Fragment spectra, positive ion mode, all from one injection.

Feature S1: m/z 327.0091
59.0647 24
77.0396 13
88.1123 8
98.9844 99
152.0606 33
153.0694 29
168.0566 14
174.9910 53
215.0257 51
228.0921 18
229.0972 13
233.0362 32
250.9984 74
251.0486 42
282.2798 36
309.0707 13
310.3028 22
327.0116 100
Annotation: Best ion formula, uncertain: C9H19Cl3O4P+. The call may need more than this one scan. Retention time: 2.8 min.

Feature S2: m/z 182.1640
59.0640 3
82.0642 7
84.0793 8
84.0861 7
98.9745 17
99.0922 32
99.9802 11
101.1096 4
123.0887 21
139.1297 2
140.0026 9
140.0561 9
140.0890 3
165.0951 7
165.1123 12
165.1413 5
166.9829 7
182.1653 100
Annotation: Best ion formula, uncertain: C10H20N3+. The call may need more than this one scan. Retention time: 2.9 min.

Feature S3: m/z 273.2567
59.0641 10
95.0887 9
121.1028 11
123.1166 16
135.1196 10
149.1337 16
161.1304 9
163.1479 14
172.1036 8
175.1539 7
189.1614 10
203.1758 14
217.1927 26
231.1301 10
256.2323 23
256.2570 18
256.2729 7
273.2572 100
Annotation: Best ion formula, uncertain: C20H33+. Retention time: 2.9 min.

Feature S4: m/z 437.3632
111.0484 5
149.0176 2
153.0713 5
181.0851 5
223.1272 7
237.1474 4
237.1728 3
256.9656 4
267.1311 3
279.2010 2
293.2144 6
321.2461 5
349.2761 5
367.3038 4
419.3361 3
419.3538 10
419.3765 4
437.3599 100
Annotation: Best ion formula, uncertain: C27H49O4+. Retention time: 2.9 min.

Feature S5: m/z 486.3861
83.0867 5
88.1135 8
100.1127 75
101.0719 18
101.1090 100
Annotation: Low-mass fragments fit 101.0719 C4H9N2O+, 100.1127 C6H14N+. Formula: undetermined. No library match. Retention time: 2.9 min.

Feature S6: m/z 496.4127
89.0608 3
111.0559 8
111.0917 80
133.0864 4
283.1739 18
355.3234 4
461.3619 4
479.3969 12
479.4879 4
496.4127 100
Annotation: Low-mass fragments fit 133.0864 C6H13O3+, 111.0917 C6H11N2+, 111.0559 C5H7N2O+. Formula: undetermined. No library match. Retention time: 2.9 min.

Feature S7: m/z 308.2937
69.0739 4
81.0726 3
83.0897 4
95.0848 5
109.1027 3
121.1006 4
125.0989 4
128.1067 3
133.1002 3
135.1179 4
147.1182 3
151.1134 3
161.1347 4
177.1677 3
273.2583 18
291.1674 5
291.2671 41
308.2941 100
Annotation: Neutral losses: NH3 to 291.2671. Candidate ion formulas, none certain: C20H38NO+ (46% of fragment height). Top candidate: [M+H]+ of C20H37NO. If C20H38NO+: main product ions: 291.2671 C20H35O+, 273.2583 C20H33+, 133.1002 C10H13+, 128.1067 C7H14NO+, 121.1006 C9H13+, 95.0848 C7H11+. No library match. Retention time: 3.0 min.

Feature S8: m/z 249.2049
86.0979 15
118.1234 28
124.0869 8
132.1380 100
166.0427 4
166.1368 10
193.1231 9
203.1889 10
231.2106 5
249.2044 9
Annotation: Formula: undetermined. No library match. Retention time: 3.2 min.

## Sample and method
Organism: Homo sapiens
Sample metadata: strain: GSC 8-11; genotype: ACADM knockdown (shACADM6); material: cultured cells
Title: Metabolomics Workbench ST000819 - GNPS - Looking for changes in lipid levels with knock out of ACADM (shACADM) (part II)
